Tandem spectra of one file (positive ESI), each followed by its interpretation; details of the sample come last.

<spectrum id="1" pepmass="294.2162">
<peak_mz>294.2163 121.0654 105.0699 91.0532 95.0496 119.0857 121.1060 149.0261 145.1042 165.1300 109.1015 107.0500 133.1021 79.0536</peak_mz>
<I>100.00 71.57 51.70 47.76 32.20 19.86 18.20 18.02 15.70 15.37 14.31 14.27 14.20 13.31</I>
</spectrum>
Composition C18H29O3+; not identified further. What was isolated is the M+1 isotope of that ion. (p = 0.93). tR 4.0 min.

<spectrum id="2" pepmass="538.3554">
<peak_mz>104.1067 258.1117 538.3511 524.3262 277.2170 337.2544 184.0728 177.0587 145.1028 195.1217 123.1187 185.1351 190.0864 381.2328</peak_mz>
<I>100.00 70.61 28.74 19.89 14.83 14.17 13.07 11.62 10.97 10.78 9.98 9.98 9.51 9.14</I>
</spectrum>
Tentative composition C26H53NO8P+. A better scan would help confirm this. (p = 0.81). tR 4.0 min.
Fragment ions: m/z 104.1067 C5H14NO+; m/z 177.0587 C13H7N+•; m/z 184.0728 C5H15NO4P+; m/z 190.0864 C11H12NO2+; m/z 277.2170 C18H29O2+; m/z 538.3511 C26H53NO8P+ precursor

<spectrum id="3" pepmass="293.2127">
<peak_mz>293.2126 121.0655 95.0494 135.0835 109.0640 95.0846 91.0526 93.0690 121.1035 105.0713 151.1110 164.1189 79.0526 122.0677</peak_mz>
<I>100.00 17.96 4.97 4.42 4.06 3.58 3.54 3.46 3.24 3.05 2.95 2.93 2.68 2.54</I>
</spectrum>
Composition C18H29O3+; not identified further. A better scan would help confirm this. tR 4.0 min.

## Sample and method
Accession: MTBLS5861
